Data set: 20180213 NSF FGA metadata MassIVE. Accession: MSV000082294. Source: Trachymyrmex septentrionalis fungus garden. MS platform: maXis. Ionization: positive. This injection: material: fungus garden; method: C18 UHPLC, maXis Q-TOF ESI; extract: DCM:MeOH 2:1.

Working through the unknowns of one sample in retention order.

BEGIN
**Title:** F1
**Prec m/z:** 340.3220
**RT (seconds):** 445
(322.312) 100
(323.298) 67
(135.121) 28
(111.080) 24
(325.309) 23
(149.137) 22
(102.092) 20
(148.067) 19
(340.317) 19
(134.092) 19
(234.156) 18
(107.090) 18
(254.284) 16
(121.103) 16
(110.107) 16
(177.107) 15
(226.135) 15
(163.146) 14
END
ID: A weak lead: NAE 19:1, C21H41NO2, [M+H]+. Some main peaks are unassigned, so the spectrum may be mixed.

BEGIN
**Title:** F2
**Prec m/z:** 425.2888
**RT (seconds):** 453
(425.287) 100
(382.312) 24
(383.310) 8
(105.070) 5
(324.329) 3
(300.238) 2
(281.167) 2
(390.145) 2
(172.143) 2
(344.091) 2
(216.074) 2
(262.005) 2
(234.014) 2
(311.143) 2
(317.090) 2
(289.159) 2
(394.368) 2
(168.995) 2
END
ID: Best ion formula, uncertain: C22H42NaO6+. This ion alone may not settle the call.

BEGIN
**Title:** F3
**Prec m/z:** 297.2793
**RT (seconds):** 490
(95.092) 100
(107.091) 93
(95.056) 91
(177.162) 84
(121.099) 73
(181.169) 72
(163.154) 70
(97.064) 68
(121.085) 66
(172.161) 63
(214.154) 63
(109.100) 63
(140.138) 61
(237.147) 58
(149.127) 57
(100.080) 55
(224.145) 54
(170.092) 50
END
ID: Best ion formula, uncertain: C19H37O2+. Some main peaks are unassigned, so the spectrum may be mixed.

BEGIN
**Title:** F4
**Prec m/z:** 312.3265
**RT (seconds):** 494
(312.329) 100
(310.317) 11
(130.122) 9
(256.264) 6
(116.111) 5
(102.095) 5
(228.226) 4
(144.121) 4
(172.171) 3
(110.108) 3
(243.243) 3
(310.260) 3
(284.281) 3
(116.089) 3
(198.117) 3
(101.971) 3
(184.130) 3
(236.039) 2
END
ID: Neutral losses: C4H8 to 256.264. By mass alone: 172.171 C10H22NO+.

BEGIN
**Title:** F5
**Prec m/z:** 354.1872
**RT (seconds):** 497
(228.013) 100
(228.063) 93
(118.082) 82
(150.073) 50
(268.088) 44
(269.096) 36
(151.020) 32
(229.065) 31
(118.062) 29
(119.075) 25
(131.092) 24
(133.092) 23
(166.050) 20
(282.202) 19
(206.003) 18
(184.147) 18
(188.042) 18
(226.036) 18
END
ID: Unknown.

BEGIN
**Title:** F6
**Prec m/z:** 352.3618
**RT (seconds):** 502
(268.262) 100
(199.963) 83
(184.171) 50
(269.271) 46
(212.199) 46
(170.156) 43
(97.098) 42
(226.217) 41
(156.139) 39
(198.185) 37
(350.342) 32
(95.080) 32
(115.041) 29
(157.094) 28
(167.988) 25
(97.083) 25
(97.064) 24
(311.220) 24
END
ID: No annotation.

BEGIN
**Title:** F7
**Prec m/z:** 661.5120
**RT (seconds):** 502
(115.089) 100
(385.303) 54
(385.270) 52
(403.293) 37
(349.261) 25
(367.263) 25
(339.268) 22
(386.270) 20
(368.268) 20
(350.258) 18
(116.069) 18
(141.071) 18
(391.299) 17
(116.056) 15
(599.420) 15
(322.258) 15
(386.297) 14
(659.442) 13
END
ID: By mass alone: 141.071 C11H9+, 116.069 C5H10NO2+.

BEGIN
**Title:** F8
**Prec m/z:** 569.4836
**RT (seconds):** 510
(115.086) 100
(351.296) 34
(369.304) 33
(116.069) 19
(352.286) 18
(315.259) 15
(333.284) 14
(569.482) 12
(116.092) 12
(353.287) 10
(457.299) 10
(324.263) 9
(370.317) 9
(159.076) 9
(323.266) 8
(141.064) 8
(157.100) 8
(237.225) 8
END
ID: By mass alone: 116.069 C5H10NO2+, 115.086 C5H11N2O+.

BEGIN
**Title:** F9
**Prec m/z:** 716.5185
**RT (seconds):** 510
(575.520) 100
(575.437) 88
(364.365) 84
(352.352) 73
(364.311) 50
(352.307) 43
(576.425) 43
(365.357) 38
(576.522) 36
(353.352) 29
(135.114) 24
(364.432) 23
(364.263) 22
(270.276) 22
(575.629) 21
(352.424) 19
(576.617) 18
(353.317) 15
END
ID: Ion formula C39H75NO8P+; adduct and structure open. A better scan would help confirm this. Some main peaks are unassigned, so the spectrum may be mixed.

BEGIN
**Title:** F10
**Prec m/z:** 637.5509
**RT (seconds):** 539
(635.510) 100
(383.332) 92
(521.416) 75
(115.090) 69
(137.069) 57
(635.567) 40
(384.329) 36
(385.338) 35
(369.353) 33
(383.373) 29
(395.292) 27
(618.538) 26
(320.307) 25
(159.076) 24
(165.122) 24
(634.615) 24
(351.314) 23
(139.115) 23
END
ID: Best ion formula, uncertain: C38H73N2O5+. Some main peaks are unassigned, so the spectrum may be mixed.

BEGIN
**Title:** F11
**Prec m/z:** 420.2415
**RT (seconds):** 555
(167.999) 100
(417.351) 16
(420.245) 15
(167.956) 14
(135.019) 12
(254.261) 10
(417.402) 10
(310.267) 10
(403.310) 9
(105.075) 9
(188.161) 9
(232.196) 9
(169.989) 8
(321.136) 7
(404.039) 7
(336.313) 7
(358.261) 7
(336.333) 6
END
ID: Best ion formula, uncertain: C24H38NOS2+. A better scan would help confirm this. Some main peaks are unassigned, so the spectrum may be mixed.

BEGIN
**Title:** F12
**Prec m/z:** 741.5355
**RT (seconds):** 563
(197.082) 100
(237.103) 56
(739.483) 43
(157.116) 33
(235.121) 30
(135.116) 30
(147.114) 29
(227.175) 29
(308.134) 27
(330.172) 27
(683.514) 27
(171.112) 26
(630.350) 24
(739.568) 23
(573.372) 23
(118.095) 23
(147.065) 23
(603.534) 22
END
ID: No annotation.

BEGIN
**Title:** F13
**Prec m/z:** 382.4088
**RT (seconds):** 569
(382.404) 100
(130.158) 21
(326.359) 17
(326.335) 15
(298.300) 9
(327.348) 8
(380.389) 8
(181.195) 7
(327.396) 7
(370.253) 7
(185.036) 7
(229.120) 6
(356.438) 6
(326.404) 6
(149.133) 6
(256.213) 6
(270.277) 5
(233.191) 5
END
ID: By mass alone: 149.133 C11H17+, 130.158 C8H20N+.

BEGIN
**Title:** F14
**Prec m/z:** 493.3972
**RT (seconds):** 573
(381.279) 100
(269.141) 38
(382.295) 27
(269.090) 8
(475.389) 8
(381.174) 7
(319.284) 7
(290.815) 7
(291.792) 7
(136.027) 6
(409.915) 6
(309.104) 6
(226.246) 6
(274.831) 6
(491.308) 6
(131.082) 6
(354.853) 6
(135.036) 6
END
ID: Ranked ion formulas (unconfirmed): C29H53N2O4+, score 0.46.

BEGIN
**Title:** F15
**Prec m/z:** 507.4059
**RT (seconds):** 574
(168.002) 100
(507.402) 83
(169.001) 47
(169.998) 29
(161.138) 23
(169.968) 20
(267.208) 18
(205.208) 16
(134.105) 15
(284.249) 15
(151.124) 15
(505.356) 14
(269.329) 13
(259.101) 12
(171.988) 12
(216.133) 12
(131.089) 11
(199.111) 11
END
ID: By mass alone: 161.138 C6H17N4O+.

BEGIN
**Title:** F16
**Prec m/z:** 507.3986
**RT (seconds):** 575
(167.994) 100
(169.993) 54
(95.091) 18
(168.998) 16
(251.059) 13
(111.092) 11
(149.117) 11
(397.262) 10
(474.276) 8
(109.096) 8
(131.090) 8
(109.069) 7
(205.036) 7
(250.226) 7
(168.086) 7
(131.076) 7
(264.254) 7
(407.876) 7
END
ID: By mass alone: 149.117 C7H17O3+, 111.092 C6H11N2+.

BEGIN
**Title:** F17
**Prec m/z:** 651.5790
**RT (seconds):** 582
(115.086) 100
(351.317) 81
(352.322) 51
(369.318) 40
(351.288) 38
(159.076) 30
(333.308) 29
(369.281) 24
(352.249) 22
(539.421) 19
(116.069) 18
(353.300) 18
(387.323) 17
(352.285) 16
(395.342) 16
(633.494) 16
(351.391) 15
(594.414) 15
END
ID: By mass alone: 116.069 C5H10NO2+, 115.086 C5H11N2O+.

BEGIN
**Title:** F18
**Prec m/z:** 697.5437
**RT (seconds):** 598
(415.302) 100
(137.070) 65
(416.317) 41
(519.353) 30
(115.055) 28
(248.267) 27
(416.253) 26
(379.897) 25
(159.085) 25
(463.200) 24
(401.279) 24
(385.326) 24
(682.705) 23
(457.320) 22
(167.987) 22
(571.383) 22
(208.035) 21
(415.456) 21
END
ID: By mass alone: 115.055 C9H7+.

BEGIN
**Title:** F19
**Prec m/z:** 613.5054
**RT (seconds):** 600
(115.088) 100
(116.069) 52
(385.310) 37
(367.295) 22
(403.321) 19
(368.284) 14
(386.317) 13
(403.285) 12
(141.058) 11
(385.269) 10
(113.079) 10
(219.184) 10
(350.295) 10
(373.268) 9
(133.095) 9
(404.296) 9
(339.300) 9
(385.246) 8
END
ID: By mass alone: 116.069 C5H10NO2+.

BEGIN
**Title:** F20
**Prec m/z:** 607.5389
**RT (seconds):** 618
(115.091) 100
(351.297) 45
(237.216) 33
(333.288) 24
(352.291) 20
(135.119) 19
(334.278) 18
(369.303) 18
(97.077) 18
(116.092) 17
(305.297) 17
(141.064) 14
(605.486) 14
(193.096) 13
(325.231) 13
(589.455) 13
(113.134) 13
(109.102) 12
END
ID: Best ion formula, uncertain: C37H71N2O4+. Some main peaks are unassigned, so the spectrum may be mixed.

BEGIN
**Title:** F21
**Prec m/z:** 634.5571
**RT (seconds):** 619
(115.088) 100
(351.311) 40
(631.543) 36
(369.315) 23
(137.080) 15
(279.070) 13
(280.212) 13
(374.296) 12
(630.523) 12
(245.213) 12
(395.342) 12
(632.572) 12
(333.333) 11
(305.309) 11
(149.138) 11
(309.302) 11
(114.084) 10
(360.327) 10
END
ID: By mass alone: 149.138 C5H17N4O+, 115.088 C5H11N2O+.

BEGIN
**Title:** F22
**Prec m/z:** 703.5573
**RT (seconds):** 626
(703.555) 100 (C40H76N2NaO6+ (precursor))
(137.070) 70 (C7H9N2O+)
(701.557) 16
(589.473) 14
(350.163) 13
(590.486) 11
(686.556) 9
(168.073) 9
(551.328) 8
(685.563) 8
(389.274) 8 (C21H38N2NaO3+)
(394.297) 7 (C23H40NO4+)
(685.531) 7
(563.496) 7
(426.277) 7
(207.117) 7 (C16H15+)
(407.273) 6 (C22H40NaO5+)
(362.135) 5
END
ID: Best ion formula, uncertain: C40H76N2NaO6+. This ion alone may not settle the call.

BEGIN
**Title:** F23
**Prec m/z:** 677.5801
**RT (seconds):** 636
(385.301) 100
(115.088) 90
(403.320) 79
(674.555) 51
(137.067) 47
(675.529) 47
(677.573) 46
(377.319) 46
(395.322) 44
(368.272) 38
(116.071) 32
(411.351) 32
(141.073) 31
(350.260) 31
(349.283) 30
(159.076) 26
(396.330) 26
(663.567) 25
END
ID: By mass alone: 116.071 C5H10NO2+.

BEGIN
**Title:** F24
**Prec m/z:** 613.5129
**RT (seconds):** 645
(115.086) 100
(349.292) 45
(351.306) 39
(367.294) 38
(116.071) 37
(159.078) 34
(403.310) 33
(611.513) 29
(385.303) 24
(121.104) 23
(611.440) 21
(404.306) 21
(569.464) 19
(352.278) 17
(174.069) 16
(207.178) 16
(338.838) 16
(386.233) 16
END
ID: By mass alone: 116.071 C5H10NO2+, 115.086 C5H11N2O+.

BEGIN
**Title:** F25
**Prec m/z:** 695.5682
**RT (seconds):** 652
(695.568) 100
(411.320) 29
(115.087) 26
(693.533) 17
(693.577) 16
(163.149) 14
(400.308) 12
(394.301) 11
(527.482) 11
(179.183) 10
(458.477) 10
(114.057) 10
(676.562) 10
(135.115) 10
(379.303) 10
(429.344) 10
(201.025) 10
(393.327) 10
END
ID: By mass alone: 163.149 C12H19+, 115.087 C5H11N2O+.
